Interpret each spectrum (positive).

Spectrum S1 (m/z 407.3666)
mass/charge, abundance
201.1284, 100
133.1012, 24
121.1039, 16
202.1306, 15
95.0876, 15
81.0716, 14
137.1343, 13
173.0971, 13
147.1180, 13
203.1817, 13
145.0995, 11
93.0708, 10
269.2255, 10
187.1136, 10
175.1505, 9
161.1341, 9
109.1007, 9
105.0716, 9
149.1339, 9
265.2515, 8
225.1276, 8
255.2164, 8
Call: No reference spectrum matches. No formula scored well. Low-mass fragments fit 133.1012 C10H13+, 109.1007 C8H13+, 93.0708 C7H9+. RT 9.9 min.

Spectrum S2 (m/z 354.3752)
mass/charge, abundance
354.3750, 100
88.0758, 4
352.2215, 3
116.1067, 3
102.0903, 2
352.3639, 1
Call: Ion C23H48NO+, likely [M+H]+ of C23H47NO; structure open. A better scan would help confirm this. RT 10.1 min.
Fragment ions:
354.3750 C23H48NO+ precursor
116.1067 C6H14NO+
102.0903 C5H12NO+
88.0758 C4H10NO+
Chance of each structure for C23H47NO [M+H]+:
N-undecyldodecanamide, CCCCCCCCCCCNC(=O)CCCCCCCCCCC, p=0.06
N-methyldocosanamide, CCCCCCCCCCCCCCCCCCCCCC(=O)NC, p=0.04
other, p=0.90

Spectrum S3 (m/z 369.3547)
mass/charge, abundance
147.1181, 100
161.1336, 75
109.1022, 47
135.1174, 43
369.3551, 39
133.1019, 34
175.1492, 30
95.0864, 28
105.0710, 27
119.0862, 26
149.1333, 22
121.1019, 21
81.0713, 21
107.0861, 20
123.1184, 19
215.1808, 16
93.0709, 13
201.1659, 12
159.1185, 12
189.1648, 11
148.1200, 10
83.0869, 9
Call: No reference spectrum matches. No formula scored well. Low-mass fragments fit 149.1333 C11H17+, 135.1174 C10H15+, 133.1019 C10H13+, 121.1019 C9H13+, 119.0862 C9H11+, 109.1022 C8H13+, 107.0861 C8H11+, 95.0864 C7H11+, 93.0709 C7H9+. RT 10.5 min.

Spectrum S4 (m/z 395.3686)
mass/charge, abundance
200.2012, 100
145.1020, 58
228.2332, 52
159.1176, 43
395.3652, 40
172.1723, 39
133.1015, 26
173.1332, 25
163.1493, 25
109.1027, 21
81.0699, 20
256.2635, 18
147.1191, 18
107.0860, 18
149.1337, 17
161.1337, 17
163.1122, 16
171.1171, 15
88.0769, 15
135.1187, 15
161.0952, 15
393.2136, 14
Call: Best ion formula, uncertain: C29H47+. RT 10.3 min.

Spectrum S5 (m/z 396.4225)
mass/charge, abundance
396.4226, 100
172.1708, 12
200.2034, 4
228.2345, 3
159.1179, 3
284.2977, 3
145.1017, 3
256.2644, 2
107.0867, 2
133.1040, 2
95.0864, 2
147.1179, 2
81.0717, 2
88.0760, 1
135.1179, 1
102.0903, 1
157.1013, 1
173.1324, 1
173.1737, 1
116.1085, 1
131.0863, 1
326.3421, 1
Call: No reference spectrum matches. No formula scored well. Low-mass fragments fit 173.1324 C13H17+, 157.1013 C12H13+, 145.1017 C11H13+, 95.0864 C7H11+, 88.0760 C4H10NO+. RT 10.3 min.

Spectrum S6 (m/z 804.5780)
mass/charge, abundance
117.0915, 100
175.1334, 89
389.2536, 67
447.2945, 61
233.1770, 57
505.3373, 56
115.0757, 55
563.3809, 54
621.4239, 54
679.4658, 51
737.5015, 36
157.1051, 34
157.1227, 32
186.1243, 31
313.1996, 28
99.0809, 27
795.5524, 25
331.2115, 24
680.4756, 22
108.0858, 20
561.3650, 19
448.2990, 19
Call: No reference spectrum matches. No formula scored well. Low-mass fragments fit 157.1227 C9H17O2+, 117.0915 C6H13O2+, 99.0809 C6H11O+. RT 9.8 min.

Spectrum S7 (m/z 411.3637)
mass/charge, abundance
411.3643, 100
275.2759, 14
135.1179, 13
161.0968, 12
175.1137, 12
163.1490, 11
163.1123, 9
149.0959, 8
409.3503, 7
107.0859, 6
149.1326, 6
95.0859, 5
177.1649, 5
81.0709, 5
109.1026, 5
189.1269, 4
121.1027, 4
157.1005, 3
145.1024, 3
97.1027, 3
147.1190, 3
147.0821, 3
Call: The ion is C29H47O+. A better scan would help confirm this. RT 10.5 min.

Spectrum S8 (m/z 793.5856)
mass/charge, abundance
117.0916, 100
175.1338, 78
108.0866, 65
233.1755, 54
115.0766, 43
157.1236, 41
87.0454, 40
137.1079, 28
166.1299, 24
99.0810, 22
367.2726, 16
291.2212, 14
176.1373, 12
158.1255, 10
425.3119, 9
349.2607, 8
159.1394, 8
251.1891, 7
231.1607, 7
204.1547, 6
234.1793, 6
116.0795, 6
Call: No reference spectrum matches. No formula scored well. Low-mass fragments fit 137.1079 C8H13N2+, 117.0916 C6H13O2+, 99.0810 C6H11O+. RT 9.8 min.

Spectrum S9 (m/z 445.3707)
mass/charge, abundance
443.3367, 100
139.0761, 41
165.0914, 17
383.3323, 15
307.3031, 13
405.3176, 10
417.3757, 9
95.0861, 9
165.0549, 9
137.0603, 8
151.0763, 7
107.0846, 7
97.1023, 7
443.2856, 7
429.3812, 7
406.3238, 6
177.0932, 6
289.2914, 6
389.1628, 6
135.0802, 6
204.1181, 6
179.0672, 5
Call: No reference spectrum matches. No formula scored well. Low-mass fragments fit 95.0861 C7H11+. RT 10.2 min.

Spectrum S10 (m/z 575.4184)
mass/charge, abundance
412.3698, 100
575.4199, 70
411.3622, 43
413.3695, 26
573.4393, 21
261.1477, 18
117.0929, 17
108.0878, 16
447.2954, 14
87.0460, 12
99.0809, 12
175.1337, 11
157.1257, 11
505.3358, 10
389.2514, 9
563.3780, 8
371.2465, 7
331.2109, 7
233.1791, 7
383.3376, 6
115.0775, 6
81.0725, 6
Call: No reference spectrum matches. No formula scored well. Mass differences fit C6H10O5 to 413.3695. Low-mass fragments fit 99.0809 C6H11O+. RT 10.3 min.

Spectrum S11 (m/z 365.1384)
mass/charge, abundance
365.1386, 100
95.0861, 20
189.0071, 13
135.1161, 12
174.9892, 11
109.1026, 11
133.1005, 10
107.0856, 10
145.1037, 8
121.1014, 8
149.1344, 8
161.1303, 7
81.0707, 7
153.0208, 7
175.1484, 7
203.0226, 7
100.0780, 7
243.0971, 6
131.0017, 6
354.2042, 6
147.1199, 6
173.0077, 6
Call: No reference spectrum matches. No formula scored well. Low-mass fragments fit 135.1161 C10H15+, 133.1005 C10H13+, 121.1014 C9H13+, 107.0856 C8H11+, 95.0861 C7H11+, 81.0707 C6H9+. RT 9.9 min.

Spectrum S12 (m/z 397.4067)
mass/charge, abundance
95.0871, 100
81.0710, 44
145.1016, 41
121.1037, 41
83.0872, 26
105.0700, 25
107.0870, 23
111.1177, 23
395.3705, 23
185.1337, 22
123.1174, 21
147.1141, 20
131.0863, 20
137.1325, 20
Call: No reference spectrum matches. No formula scored well. Low-mass fragments fit 145.1016 C11H13+, 137.1325 C10H17+, 123.1174 C9H15+, 111.1177 C8H15+, 105.0700 C8H9+, 81.0710 C6H9+. RT 9.9 min.

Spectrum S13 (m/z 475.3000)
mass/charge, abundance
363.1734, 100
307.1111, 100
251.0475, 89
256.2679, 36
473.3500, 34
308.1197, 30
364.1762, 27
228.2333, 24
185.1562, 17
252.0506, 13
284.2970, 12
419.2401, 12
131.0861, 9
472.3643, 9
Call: The ion is C28H44O4P+. A better scan would help confirm this. RT 10.0 min.

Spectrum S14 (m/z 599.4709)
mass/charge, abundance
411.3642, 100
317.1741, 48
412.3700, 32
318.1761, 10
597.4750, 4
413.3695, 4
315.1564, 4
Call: Ion C38H63O5+, likely [M+H]+ of C38H62O5; structure open. RT 10.2 min.
Fragment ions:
411.3642 C29H47O+
317.1741 C19H25O4+
315.1564 C19H23O4+
Chance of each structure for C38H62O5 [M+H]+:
CCC(CCC(C)C1CCC2C3C(=O)C=C4CC(OC(=O)CCCCCCCC(=O)O)CCC4(C)C3CCC12C)C(C)C (in silico), p=0.15
other, p=0.85

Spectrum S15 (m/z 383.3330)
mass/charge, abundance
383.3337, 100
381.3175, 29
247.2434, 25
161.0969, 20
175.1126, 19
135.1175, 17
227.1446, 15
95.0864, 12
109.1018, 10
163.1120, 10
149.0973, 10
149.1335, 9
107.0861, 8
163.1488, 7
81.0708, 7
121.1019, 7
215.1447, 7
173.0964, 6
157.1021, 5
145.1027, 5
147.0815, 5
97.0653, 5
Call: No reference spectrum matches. No formula scored well. Low-mass fragments fit 163.1488 C12H19+, 135.1175 C10H15+, 121.1019 C9H13+, 109.1018 C8H13+, 107.0861 C8H11+, 97.0653 C6H9O+, 95.0864 C7H11+, 81.0708 C6H9+. RT 10.1 min.

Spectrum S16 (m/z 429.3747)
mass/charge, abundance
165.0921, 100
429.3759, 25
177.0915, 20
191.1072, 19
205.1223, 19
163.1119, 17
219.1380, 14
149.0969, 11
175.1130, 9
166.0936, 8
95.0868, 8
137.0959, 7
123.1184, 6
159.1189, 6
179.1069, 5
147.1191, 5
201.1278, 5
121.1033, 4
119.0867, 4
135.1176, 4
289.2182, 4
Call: The ion is C29H49O2+. RT 10.1 min.

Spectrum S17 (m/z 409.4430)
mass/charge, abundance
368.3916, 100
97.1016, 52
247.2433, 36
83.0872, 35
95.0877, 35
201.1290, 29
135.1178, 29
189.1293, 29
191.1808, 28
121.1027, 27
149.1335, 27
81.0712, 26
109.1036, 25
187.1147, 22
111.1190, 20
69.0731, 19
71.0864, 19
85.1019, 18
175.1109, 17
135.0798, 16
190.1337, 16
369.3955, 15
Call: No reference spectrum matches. No formula scored well. Low-mass fragments fit 97.1016 C7H13+, 85.1019 C6H13+, 71.0864 C5H11+. RT 10.4 min.

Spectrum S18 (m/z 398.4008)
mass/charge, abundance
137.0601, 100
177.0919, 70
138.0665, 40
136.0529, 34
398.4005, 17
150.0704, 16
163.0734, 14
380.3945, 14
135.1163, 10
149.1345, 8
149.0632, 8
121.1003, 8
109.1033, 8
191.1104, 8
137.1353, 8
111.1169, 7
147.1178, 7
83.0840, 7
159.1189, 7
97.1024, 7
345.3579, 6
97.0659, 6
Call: Best ion formula, uncertain: C25H52NO2+. A better scan would help confirm this. RT 10.1 min.

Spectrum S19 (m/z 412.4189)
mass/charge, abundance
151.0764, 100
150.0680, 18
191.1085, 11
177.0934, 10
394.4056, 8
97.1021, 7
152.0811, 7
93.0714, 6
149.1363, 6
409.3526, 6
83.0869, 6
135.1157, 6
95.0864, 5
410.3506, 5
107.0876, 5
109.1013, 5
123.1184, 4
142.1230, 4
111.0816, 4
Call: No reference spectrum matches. No formula scored well. Low-mass fragments fit 97.1021 C7H13+, 95.0864 C7H11+. RT 10.4 min.

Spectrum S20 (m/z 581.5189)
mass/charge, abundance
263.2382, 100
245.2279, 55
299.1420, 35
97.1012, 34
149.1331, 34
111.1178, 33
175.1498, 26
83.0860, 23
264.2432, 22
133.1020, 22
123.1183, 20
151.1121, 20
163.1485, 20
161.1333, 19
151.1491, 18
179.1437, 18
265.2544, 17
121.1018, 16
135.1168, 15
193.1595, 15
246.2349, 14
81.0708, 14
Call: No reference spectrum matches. No formula scored well. Low-mass fragments fit 163.1485 C12H19+, 151.1121 C10H15O+, 149.1331 C11H17+, 135.1168 C10H15+, 121.1018 C9H13+, 111.1178 C8H15+, 97.1012 C7H13+, 83.0860 C6H11+, 81.0708 C6H9+. RT 10.2 min.

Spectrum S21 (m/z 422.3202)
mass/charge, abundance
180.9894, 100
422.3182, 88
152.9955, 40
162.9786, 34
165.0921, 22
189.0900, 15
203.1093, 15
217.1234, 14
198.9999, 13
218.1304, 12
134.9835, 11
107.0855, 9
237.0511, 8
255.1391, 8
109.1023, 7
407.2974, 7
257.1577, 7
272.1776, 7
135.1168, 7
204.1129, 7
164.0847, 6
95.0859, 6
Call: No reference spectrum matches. No formula scored well. Low-mass fragments fit 135.1168 C10H15+, 107.0855 C8H11+, 95.0859 C7H11+. RT 10.1 min.

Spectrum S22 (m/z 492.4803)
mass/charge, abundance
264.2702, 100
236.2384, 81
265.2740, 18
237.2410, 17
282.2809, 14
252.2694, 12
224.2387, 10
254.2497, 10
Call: Best ion formula, uncertain: C32H62NO2+. This ion alone may not settle the call. RT 10.3 min.

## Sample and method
Sample origin: Homo sapiens
Acquired on: maXis
Study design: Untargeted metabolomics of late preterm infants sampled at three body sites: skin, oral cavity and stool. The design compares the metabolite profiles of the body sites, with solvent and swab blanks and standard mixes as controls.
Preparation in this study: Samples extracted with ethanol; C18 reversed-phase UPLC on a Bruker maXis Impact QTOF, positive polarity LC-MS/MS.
Clinical group: healthy late preterm infant
Method: C18 RP-UPLC maXis Impact positive mode
Material: feces
